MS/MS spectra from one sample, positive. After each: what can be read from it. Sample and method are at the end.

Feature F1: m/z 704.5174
> 95.086=7 C7H11+
> 109.101=8 C8H13+
> 134.982=5
> 573.491=26 C37H65O4+
> 574.488=13
> 575.501=100
> 576.507=37
> 577.512=6
ID: Tentative composition C38H75NO8P+. Class: Glycerophospholipids. A better scan would help confirm this. Retention 19.5 min.
Chance of each structure for C38H71O8P [M+NH4]+: CCCCCC=CCC=CCCCCCCCC(=O)OC(COC(=O)CCCCCCCCCCCCCCC)COP(=O)(O)OC, p=23%; CCCCCC=CCC=CCCCCCCCCCC(=O)OC(COC(=O)CCCCCCCCCCCCC)COP(=O)(O)OC, p=7%; CCCCCC=CCC=CCCCCCCCCCCCC(=O)OC(COC(=O)CCCCCCCCCCC)COP(=O)(O)OC, p=6%; none of these, p=64%

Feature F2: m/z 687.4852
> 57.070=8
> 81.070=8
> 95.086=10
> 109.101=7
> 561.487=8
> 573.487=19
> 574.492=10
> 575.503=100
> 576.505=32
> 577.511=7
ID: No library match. Candidate ion formulas, none certain: C39H68NaO8+ 0.20. Retention 19.6 min.

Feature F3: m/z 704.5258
> 71.086=7 C5H11+
> 81.070=7 C6H9+
> 85.101=6 C6H13+
> 95.086=9 C7H11+
> 134.982=11
> 573.487=36 C37H65O4+
> 574.493=13
> 575.504=100 C37H67O4+
> 576.507=47
> 577.509=11
ID: Tentative composition C38H75NO8P+. Class: Glycerophospholipids. Retention 19.9 min.
Chance of each structure for C38H71O8P [M+NH4]+: CCCCCC=CCC=CCCCCCCCC(=O)OC(COC(=O)CCCCCCCCCCCCCCC)COP(=O)(O)OC, p=29%; CCCCCC=CCC=CCCCCCCCCCC(=O)OC(COC(=O)CCCCCCCCCCCCC)COP(=O)(O)OC, p=9%; CCCCCC=CCC=CCCCCCCCCCCCC(=O)OC(COC(=O)CCCCCCCCCCC)COP(=O)(O)OC, p=7%; none of these, p=55%

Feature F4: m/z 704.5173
> 81.070=6 C6H9+
> 95.086=5 C7H11+
> 109.101=7 C8H13+
> 134.982=6
> 169.026=5 C4H10O5P+
> 573.490=28 C37H65O4+
> 574.490=11
> 575.503=100 C37H67O4+
> 576.508=37
> 577.507=9
ID: Tentative composition C38H75NO8P+. Class: Glycerophospholipids. A better scan would help confirm this. Retention 19.9 min.
Chance of each structure for C38H71O8P [M+NH4]+: CCCCCC=CCC=CCCCCCCCC(=O)OC(COC(=O)CCCCCCCCCCCCCCC)COP(=O)(O)OC, p=23%; CCCCCC=CCC=CCCCCCCCCCC(=O)OC(COC(=O)CCCCCCCCCCCCC)COP(=O)(O)OC, p=7%; CCCCCC=CCC=CCCCCCCCCCCCC(=O)OC(COC(=O)CCCCCCCCCCC)COP(=O)(O)OC, p=6%; none of these, p=64%

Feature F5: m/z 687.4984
> 95.086=15 C7H11+
> 109.102=7 C8H13+
> 169.026=5 C4H10O5P+
> 313.276=5 C19H37O3+
> 561.490=6 C36H65O4+
> 573.488=22 C37H65O4+
> 574.492=9
> 575.505=100 C37H67O4+
> 576.509=35
> 577.513=9
ID: Tentatively CCCCCC=CCC=CCCCCCCCC(=O)OC(COC(=O)CCCCCCCCCCCCCCC)COP(=O)(O)OC or a related isomer (C38H71O8P, [M+H]+). Class: Glycerophospholipids. Retention 20.0 min.
Chance of each structure for C38H71O8P [M+H]+: CCCCCC=CCC=CCCCCCCCC(=O)OC(COC(=O)CCCCCCCCCCCCCCC)COP(=O)(O)OC, p=60%; CCCCCC=CCC=CCCCCCCCC(=O)OCC(COP(=O)(O)OC)OC(=O)CCCCCCCCCCCCCCC (in silico), p=4%; none of these, p=36%

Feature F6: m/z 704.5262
> 95.086=6 C7H11+
> 123.117=6 C9H15+
> 134.981=9
> 169.027=6
> 239.237=5 C16H31O+
> 573.488=22 C37H65O4+
> 574.493=8
> 575.502=100
> 576.508=36
> 577.513=6
ID: Tentative composition C38H75NO8P+. Class: Glycerophospholipids. A better scan would help confirm this. Retention 20.0 min.
Chance of each structure for C38H71O8P [M+NH4]+: CCCCCC=CCC=CCCCCCCCC(=O)OC(COC(=O)CCCCCCCCCCCCCCC)COP(=O)(O)OC, p=23%; CCCCCC=CCC=CCCCCCCCCCC(=O)OC(COC(=O)CCCCCCCCCCCCC)COP(=O)(O)OC, p=7%; CCCCCC=CCC=CCCCCCCCCCCCC(=O)OC(COC(=O)CCCCCCCCCCC)COP(=O)(O)OC, p=6%; none of these, p=64%

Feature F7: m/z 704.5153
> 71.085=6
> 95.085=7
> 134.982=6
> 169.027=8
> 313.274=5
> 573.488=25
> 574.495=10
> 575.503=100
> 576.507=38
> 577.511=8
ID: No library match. Candidate ion formulas, none certain: C41H70NO8+ 0.12. Retention 20.0 min.

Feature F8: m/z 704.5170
> 81.070=7 C6H9+
> 95.085=9 C7H11+
> 134.983=6 C3H4O4P+
> 169.027=6
> 313.272=5 C19H37O3+
> 573.486=23
> 574.492=11
> 575.503=100
> 576.507=38
> 577.510=9
ID: Tentative composition C38H75NO8P+. Class: Glycerophospholipids. A better scan would help confirm this. Retention 20.5 min.
Chance of each structure for C38H71O8P [M+NH4]+: CCCCCC=CCC=CCCCCCCCC(=O)OC(COC(=O)CCCCCCCCCCCCCCC)COP(=O)(O)OC, p=21%; CCCCCC=CCC=CCCCCCCCCCC(=O)OC(COC(=O)CCCCCCCCCCCCC)COP(=O)(O)OC, p=6%; CCCCCC=CCC=CCCCCCCCCCCCC(=O)OC(COC(=O)CCCCCCCCCCC)COP(=O)(O)OC, p=5%; none of these, p=68%

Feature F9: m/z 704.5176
> 71.086=5 C5H11+
> 95.086=8 C7H11+
> 109.102=5 C8H13+
> 134.982=8
> 169.027=6
> 573.488=26 C37H65O4+
> 574.492=10
> 575.503=100 C37H67O4+
> 576.506=43
> 577.513=9
ID: Tentative composition C38H75NO8P+. Class: Glycerophospholipids. A better scan would help confirm this. Retention 20.5 min.

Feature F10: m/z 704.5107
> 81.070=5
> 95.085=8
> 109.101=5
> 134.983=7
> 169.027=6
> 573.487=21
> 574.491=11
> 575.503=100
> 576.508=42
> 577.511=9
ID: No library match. Candidate ion formulas, none certain: C41H70NO8+ 0.19; C39H71NNaO8+ 0.12. Retention 20.6 min.

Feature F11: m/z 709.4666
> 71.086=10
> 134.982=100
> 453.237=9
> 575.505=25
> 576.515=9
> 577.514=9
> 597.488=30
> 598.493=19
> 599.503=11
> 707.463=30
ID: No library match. Formula: undetermined. Retention 21.1 min.

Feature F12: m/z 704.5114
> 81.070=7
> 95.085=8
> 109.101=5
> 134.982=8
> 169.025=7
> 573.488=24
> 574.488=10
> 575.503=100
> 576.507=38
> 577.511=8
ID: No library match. Candidate ion formulas, none certain: C41H70NO8+ 0.29. Retention 21.2 min.

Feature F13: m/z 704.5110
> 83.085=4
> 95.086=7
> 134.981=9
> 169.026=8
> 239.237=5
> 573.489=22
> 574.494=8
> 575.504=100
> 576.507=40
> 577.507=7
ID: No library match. Candidate ion formulas, none certain: C41H70NO8+ 0.30; C39H71NNaO8+ 0.10. Retention 21.3 min.

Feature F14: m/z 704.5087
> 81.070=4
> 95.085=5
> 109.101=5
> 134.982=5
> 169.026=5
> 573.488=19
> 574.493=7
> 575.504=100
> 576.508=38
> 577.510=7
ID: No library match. Candidate ion formulas, none certain: C39H71NNaO8+ 0.11; C41H70NO8+ 0.10. Retention 21.4 min.

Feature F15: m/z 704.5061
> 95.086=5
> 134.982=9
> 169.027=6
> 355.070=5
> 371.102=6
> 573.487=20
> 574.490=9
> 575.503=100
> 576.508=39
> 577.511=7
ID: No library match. Candidate ion formulas, none certain: C41H71NO6P+ 0.13. Retention 21.5 min.

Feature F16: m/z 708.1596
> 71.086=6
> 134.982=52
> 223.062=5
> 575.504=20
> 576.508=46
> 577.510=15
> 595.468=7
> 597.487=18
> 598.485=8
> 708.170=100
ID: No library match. Formula: undetermined. Retention 21.6 min.

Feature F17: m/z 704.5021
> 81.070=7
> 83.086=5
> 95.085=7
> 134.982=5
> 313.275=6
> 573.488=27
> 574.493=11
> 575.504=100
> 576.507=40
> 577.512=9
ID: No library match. Candidate ion formulas, none certain: C41H71NO6P+ 0.09. Retention 21.8 min.

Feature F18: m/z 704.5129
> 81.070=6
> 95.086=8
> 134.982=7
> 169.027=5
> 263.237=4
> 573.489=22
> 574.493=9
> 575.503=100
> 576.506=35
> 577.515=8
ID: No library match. Candidate ion formulas, none certain: C41H70NO8+ 0.32. Retention 22.0 min.

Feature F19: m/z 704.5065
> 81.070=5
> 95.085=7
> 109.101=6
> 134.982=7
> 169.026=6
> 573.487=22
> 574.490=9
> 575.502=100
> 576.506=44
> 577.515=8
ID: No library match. Candidate ion formulas, none certain: C41H71NO6P+ 0.13. Retention 22.6 min.

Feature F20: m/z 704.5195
> 71.085=5 C5H11+
> 81.070=4 C6H9+
> 95.085=9 C7H11+
> 134.982=6
> 313.273=5 C19H37O3+
> 573.488=18 C37H65O4+
> 574.491=11 C33H69NO4P+
> 575.503=100 C37H67O4+
> 576.506=37
> 577.509=7
ID: Tentative composition C38H75NO8P+. Class: Glycerophospholipids. A better scan would help confirm this. Retention 22.7 min.
Chance of each structure for C38H71O8P [M+NH4]+: CCCCCC=CCC=CCCCCCCCC(=O)OC(COC(=O)CCCCCCCCCCCCCCC)COP(=O)(O)OC, p=21%; CCCCCC=CCC=CCCCCCCCCCC(=O)OC(COC(=O)CCCCCCCCCCCCC)COP(=O)(O)OC, p=6%; CCCCCC=CCC=CCCCCCCCCCCCC(=O)OC(COC(=O)CCCCCCCCCCC)COP(=O)(O)OC, p=5%; none of these, p=68%

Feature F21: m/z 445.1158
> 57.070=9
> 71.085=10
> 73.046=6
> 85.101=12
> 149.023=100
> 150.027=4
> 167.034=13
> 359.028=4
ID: Reads as metal adduct ion. Retention 22.7 min.

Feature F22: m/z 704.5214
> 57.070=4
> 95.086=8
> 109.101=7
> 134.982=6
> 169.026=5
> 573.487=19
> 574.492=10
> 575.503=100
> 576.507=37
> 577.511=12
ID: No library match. Candidate ion formulas, none certain: C38H75NO8P+ 0.21. Retention 23.2 min.

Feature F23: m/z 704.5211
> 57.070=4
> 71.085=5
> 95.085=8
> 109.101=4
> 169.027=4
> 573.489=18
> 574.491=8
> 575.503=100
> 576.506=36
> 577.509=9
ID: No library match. Candidate ion formulas, none certain: C38H75NO8P+ 0.23. Retention 23.6 min.

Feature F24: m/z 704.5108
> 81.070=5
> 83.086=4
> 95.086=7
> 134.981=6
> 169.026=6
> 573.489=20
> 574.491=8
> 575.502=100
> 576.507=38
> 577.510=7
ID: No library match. Candidate ion formulas, none certain: C41H70NO8+ 0.28; C39H71NNaO8+ 0.11. Retention 23.9 min.

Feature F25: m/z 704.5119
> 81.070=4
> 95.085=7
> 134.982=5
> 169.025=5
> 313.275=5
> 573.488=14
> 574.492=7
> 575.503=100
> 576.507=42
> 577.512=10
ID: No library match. Candidate ion formulas, none certain: C41H70NO8+ 0.27; C39H71NNaO8+ 0.11. Retention 24.1 min.

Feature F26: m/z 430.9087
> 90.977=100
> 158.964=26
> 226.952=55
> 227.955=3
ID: Reads as inorganic or metal-containing ion. Retention 24.4 min.

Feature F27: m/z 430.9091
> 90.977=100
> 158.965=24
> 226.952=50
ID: Reads as inorganic or metal-containing ion. Retention 24.4 min.

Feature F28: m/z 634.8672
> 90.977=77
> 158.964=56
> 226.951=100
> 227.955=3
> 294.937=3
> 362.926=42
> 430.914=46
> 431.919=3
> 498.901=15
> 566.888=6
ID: Reads as inorganic or metal-containing ion. Retention 24.4 min.

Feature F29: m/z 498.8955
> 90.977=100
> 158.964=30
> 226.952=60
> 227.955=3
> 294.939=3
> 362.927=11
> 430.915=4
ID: Reads as inorganic or metal-containing ion. Retention 24.5 min.

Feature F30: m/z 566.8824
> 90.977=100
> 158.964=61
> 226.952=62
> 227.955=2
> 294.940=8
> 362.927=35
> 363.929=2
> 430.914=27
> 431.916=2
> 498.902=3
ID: Reads as inorganic or metal-containing ion. Retention 24.5 min.

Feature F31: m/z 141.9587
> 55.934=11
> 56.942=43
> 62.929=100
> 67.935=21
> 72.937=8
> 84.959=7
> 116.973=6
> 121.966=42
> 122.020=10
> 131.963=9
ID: Reads as inorganic or metal-containing ion. Retention 24.6 min.

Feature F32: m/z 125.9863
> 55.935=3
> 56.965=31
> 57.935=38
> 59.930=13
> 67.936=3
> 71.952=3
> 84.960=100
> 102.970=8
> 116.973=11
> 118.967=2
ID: Reads as inorganic or metal-containing ion. Retention 24.7 min.

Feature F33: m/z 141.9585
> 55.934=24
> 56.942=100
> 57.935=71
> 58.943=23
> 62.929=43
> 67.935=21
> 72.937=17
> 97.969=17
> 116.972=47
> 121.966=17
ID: Reads as inorganic or metal-containing ion. Retention 24.7 min.

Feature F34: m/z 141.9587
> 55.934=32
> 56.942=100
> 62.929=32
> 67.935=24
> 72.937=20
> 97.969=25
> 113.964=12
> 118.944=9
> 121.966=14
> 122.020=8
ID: Reads as inorganic or metal-containing ion. Retention 24.8 min.

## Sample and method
Mass spectrometer: impact II
Method: reversed-phase, positive mode
Dose: Low concentration
Material: standard mixture of 134 endogenous metabolites
Run type: standard
Title: MetaboLights MTBLS1572 - GNPS Comparison of Full-Scan, Data-Dependent, and Data-Independent Acquisition Modes in Liquid Chromatography-Mass Spectrometry Based Untargeted Metabolomics.
